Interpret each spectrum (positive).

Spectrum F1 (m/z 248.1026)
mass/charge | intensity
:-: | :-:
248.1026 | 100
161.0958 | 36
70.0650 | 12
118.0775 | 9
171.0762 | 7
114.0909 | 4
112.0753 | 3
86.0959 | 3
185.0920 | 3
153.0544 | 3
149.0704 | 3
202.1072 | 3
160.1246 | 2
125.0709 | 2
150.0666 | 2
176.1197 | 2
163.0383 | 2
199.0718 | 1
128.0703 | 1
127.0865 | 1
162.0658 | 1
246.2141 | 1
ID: Ranked ion formulas (unconfirmed): C12H14N3O3+, score 0.63. If right, neutral C12H13N3O3, [M+H]+. If C12H14N3O3+: main product ions: 171.0762 C7H11N2O3+, 163.0383 C9H7O3+, 161.0958 C11H13O+, 153.0544 C8H9O3+, 150.0666 C7H8N3O+, 149.0704 C8H9N2O+, 125.0709 C6H9N2O+, 112.0753 C6H10NO+, 70.0650 C4H8N+. RT 96 s.

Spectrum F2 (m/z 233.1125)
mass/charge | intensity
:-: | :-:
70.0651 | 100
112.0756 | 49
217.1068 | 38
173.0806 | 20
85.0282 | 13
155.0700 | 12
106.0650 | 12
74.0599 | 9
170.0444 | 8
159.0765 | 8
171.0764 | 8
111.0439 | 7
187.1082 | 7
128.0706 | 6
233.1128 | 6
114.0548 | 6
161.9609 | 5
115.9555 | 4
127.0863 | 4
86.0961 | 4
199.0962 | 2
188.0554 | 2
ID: C9H17N2O5+; most likely C9H16N2O5 as [M+H]+. No structure assigned. RT 96 s.
Annotated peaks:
70.0651 = C4H8N+ (loss of C5H9NO5)
74.0599 = C3H8NO+ (loss of C6H9NO4)
85.0282 = C4H5O2+ (loss of C5H12N2O3)
106.0650 = C7H8N+ (loss of C2H9NO5)
111.0439 = C6H7O2+ (loss of C3H10N2O3)
112.0756 = C6H10NO+ (loss of C3H7NO4)
114.0548 = C5H8NO2+ (loss of C4H9NO3)
128.0706 = C6H10NO2+ (loss of C3H7NO3)
155.0700 = C8H11O3+ (loss of CH6N2O2)
159.0765 = C6H11N2O3+ (loss of C3H6O2)
170.0444 = C7H8NO4+ (loss of C2H9NO)
171.0764 = C7H11N2O3+ (loss of C2H6O2)
173.0806 = C8H13O4+ (loss of CH4N2O)
187.1082 = C8H15N2O3+ (loss of CH2O2)
233.1128 = precursor

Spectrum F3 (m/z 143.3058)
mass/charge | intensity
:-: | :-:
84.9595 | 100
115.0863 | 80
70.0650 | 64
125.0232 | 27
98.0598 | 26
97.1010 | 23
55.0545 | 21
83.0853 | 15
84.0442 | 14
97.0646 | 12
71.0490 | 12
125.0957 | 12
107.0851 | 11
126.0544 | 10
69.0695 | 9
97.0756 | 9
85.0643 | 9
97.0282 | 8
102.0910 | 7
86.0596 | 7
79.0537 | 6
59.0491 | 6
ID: No annotation. RT 102 s.

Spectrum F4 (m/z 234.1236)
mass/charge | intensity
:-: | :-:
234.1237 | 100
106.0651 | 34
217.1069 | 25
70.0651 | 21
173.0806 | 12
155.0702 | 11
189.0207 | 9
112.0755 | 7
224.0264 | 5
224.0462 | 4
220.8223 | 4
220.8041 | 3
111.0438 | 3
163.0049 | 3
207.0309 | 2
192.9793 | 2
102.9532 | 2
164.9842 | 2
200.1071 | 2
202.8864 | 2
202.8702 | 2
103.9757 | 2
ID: Tentatively Pardoprunox, CN1CCN(c2cccc3[nH]c(=O)oc23)CC1 (C12H15N3O2, [M+H]+). RT 91 s.

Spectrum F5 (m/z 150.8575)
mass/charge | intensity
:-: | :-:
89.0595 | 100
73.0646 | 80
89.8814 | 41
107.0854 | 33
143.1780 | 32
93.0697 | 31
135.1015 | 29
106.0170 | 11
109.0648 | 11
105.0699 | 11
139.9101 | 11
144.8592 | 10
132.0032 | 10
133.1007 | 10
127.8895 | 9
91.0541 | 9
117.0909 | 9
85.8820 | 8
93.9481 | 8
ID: Not annotated. RT 97 s.

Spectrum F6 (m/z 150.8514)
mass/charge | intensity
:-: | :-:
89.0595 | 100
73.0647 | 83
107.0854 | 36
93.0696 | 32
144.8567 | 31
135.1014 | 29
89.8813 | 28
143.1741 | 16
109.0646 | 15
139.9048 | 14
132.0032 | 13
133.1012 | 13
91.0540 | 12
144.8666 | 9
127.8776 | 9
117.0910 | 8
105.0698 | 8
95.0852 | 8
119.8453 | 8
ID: No confident match or formula. RT 97 s.

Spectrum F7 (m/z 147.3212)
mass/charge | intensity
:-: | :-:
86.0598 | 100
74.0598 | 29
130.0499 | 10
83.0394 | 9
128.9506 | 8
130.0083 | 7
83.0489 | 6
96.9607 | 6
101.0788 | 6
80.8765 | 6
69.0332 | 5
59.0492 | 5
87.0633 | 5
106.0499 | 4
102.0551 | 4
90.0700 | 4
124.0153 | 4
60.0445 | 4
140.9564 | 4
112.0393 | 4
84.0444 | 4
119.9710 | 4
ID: Not annotated. RT 97 s.

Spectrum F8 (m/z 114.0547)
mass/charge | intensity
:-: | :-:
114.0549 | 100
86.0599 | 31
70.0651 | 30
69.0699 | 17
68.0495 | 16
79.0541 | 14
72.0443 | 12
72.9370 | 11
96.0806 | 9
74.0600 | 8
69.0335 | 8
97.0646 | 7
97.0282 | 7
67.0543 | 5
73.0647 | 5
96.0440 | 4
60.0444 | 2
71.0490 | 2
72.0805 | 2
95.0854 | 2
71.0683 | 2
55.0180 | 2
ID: C5H8NO2+; most likely C5H7NO2 as [M+H]+. No structure assigned. RT 100 s.
Annotated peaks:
55.0180 = C3H3O+ (loss of C2H5NO)
60.0444 = C2H6NO+ (loss of C3H2O)
68.0495 = C4H6N+ (loss of CH2O2)
69.0335 = C4H5O+ (loss of CH3NO)
70.0651 = C4H8N+ (loss of CO2)
71.0490 = C4H7O+ (loss of HNCO)
72.0443 = C3H6NO+ (loss of C2H2O)
86.0599 = C4H8NO+ (loss of CO)
96.0440 = C5H6NO+ (loss of H2O)
97.0282 = C5H5O2+ (loss of NH3)
114.0549 = precursor
Possible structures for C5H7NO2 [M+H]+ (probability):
Glutarimide, O=C1CCCC(=O)N1 8%
3-methyl-1H-pyrrole-2,5-diol, Cc1cc(O)[nH]c1O 7%
4-cyanobutanoic acid, N#CCCCC(=O)O 4%
something else 81%

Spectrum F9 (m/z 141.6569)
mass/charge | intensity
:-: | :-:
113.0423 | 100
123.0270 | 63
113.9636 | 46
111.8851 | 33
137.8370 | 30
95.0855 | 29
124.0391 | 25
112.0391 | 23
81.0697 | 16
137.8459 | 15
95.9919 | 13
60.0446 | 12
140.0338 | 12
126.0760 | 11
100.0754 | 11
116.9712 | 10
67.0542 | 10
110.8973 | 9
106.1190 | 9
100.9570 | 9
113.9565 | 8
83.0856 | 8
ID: No annotation. RT 98 s.

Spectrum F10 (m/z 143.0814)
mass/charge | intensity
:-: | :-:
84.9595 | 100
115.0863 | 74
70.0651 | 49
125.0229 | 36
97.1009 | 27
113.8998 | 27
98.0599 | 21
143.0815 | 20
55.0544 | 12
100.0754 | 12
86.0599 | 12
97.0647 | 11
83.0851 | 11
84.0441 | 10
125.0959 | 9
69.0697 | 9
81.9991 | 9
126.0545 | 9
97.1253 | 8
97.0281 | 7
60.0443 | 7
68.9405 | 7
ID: Composition C6H11N2O2+; not identified further. RT 103 s.

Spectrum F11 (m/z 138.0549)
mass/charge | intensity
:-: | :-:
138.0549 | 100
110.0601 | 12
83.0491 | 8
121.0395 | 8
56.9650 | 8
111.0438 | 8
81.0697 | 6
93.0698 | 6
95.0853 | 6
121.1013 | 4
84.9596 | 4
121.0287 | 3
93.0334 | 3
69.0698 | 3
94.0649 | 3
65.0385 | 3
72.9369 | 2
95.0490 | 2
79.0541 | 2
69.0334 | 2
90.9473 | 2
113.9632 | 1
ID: Composition C7H8NO2+; not identified further. RT 91 s.

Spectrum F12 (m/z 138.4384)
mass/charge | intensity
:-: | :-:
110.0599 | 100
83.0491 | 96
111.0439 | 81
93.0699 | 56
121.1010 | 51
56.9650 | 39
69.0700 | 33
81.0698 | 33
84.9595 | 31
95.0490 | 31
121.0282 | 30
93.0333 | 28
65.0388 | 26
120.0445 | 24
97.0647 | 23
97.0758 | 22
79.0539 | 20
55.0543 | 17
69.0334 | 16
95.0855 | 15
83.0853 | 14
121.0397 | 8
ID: Unknown. RT 98 s.

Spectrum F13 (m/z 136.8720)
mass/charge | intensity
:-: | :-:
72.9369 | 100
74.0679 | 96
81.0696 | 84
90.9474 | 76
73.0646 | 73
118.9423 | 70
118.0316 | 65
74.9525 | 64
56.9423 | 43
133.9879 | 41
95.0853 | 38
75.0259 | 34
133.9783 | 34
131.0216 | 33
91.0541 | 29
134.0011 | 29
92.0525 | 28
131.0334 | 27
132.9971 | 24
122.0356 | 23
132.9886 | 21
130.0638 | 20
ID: Not annotated. RT 102 s.

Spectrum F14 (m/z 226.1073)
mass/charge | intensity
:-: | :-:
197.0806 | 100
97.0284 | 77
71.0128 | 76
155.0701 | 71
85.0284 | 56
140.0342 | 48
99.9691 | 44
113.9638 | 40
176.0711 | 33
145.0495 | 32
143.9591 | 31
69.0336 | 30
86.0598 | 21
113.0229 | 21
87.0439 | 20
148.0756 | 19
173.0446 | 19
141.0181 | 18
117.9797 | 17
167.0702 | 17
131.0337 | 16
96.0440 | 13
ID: Ion formula probably C11H16NO4+. RT 97 s.
Annotated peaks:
69.0336 = C4H5O+ (loss of C7H11NO3)
71.0128 = C3H3O2+ (loss of C8H13NO2)
85.0284 = C4H5O2+ (loss of C7H11NO2)
86.0598 = C4H8NO+ (loss of C7H8O3)
87.0439 = C4H7O2+ (loss of C7H9NO2)
96.0440 = C5H6NO+ (loss of C6H10O3)
97.0284 = C5H5O2+ (loss of C6H11NO2)
113.0229 = C5H5O3+ (loss of C6H11NO)
131.0337 = C5H7O4+ (loss of C6H9N)
140.0342 = C6H6NO3+ (loss of C5H10O)
141.0181 = C6H5O4+ (loss of C5H11N)
145.0495 = C6H9O4+ (loss of C5H7N)
148.0756 = C9H10NO+ (loss of C2H6O3)
155.0701 = C8H11O3+ (loss of C3H5NO)
167.0702 = C9H11O3+ (loss of C2H5NO)
176.0711 = C10H10NO2+ (loss of CH6O2)
197.0806 = C10H13O4+ (loss of CH3N)

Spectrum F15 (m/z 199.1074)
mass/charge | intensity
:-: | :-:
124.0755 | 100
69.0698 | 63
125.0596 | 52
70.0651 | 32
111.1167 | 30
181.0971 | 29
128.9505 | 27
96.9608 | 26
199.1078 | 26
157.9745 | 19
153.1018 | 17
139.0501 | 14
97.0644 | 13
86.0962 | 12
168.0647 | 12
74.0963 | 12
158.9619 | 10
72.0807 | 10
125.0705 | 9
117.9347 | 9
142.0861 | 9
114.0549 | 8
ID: Tentatively Metharbital, CCC1(CC)C(=O)NC(=O)N(C)C1=O (C9H14N2O3, [M+H]+). RT 104 s.
Annotated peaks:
69.0698 = C5H9+ (loss of C4H6N2O3)
70.0651 = C4H8N+ (loss of C5H7NO3)
72.0807 = C4H10N+ (loss of C5H5NO3)
74.0963 = C4H12N+ (loss of C5H3NO3)
86.0962 = C5H12N+ (loss of C4H3NO3)
97.0644 = C6H9O+ (loss of C3H6N2O2)
111.1167 = C8H15+ (loss of CN2O3)
114.0549 = C5H8NO2+ (loss of C4H7NO)
124.0755 = C7H10NO+ (loss of C2H5NO2)
125.0596 = C7H9O2+ (loss of C2H6N2O)
125.0705 = C6H9N2O+ (loss of C3H6O2)
139.0501 = C6H7N2O2+ (loss of C3H8O)
142.0861 = C7H12NO2+ (loss of C2H3NO)
153.1018 = C8H13N2O+ (loss of CH2O2)
168.0647 = C8H10NO3+ (loss of CH5N)
181.0971 = C9H13N2O2+ (loss of H2O)
199.1078 = precursor
Possible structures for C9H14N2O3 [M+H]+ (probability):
Metharbital, CCC1(CC)C(=O)NC(=O)N(C)C1=O 67%
CC1C(=O)N(C)C(=O)NC2OC2C1C 4%
something else 29%

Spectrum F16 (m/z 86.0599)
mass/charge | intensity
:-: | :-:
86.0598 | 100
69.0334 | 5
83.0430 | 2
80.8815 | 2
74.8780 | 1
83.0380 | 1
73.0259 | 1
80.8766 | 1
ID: Composition C4H8NO+; not identified further. RT 99 s.

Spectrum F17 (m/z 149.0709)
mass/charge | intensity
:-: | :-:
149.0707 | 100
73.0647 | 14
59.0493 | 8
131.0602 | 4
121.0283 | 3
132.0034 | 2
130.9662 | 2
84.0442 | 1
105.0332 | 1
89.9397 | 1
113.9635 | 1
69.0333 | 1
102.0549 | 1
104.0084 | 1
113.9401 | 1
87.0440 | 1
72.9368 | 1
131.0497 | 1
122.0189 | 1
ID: C8H9N2O+; most likely C8H8N2O as [M+H]+. No structure assigned. RT 90 s.

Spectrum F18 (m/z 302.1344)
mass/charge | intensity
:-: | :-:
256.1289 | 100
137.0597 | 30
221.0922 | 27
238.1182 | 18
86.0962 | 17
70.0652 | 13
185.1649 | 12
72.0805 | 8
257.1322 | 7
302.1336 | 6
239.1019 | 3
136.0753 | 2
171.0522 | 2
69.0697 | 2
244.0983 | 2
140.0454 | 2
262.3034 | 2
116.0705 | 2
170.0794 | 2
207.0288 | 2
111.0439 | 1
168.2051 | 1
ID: Ion formula probably C12H20N3O6+. RT 97 s.
Annotated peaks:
70.0652 = C4H8N+
72.0805 = C4H10N+
86.0962 = C5H12N+
137.0597 = C8H9O2+ (loss of C4H11N3O4)
221.0922 = C11H13N2O3+ (loss of CH7NO3)
238.1182 = C11H16N3O3+ (loss of CH2O2 + H2O)
256.1289 = C11H18N3O4+ (loss of CH2O2)
302.1336 = precursor

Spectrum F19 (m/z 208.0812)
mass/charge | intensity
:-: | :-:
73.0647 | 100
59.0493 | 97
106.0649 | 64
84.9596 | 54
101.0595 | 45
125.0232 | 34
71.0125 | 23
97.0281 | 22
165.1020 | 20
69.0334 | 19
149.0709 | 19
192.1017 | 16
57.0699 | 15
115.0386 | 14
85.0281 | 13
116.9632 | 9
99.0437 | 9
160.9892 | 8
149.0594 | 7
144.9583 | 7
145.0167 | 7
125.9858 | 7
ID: Ion formula probably C7H14NO6+. RT 93 s.
Annotated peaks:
57.0699 = C4H9+ (loss of C3H5NO6)
59.0493 = C3H7O+ (loss of C4H7NO5)
69.0334 = C4H5O+ (loss of C3H9NO5)
71.0125 = C3H3O2+ (loss of C4H11NO4)
73.0647 = C4H9O+ (loss of C3H5NO5)
85.0281 = C4H5O2+ (loss of C3H9NO4)
97.0281 = C5H5O2+ (loss of C2H9NO4)
99.0437 = C5H7O2+ (loss of C2H7NO4)
101.0595 = C5H9O2+ (loss of C2H5NO4)
115.0386 = C5H7O3+ (loss of C2H7NO3)
125.0232 = C6H5O3+ (loss of CH9NO3)

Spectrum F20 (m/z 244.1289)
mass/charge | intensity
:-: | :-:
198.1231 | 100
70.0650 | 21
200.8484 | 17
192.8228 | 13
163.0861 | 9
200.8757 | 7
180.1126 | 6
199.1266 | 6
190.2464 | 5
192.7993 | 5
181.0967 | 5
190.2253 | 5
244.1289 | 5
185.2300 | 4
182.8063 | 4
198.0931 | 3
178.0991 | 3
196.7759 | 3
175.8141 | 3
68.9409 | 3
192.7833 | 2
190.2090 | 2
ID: C10H18N3O4+; most likely C10H17N3O4 as [M+H]+. No structure assigned. RT 102 s.
Annotated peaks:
70.0650 = C4H8N+ (loss of C6H10N2O4)
163.0861 = C9H11N2O+ (loss of CH7NO3)
180.1126 = C9H14N3O+ (loss of CH2O2 + H2O)
181.0967 = C9H13N2O2+ (loss of CH5NO2)
198.1231 = C9H16N3O2+ (loss of CH2O2)
244.1289 = precursor

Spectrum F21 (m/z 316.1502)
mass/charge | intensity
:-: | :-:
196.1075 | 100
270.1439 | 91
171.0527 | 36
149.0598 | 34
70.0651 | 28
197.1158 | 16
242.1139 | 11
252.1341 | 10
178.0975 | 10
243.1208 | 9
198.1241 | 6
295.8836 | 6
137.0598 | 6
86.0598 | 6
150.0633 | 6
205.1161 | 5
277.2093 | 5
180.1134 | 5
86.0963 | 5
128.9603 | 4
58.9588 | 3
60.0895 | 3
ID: Ion formula probably C13H22N3O6+. RT 103 s.
Annotated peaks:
70.0651 = C4H8N+
86.0598 = C4H8NO+
86.0963 = C5H12N+
137.0598 = C8H9O2+ (loss of C5H13N3O4)
149.0598 = C9H9O2+ (loss of C4H13N3O4)
171.0527 = C7H9NO4+•
178.0975 = C9H12N3O+ (loss of C4H10O5)
180.1134 = C9H14N3O+ (loss of C4H8O5)
196.1075 = C9H14N3O2+ (loss of C4H8O4)
198.1241 = C9H16N3O2+ (loss of C4H6O4)
242.1139 = C10H16N3O4+ (loss of C3H6O2)
252.1341 = C12H18N3O3+ (loss of CH2O2 + H2O)
270.1439 = C12H20N3O4+ (loss of CH2O2)

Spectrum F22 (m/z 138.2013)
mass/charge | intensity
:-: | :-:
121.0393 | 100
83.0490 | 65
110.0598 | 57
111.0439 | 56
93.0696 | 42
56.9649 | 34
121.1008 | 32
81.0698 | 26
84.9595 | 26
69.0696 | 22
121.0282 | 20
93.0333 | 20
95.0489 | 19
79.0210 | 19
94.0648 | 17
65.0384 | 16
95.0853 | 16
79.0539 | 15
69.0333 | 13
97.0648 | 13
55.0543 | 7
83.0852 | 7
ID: Not annotated. RT 89 s.

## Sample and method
The study covers: Aspergillaceae sp., Meruliaceae sp.
MS platform: Q Exactive Plus
Study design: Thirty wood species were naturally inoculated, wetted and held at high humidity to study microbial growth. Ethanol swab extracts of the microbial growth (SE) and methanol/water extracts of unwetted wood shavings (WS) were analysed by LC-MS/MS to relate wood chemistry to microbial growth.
Material: unwetted wood shavings
Extract: 50/50 methanol/water
Title: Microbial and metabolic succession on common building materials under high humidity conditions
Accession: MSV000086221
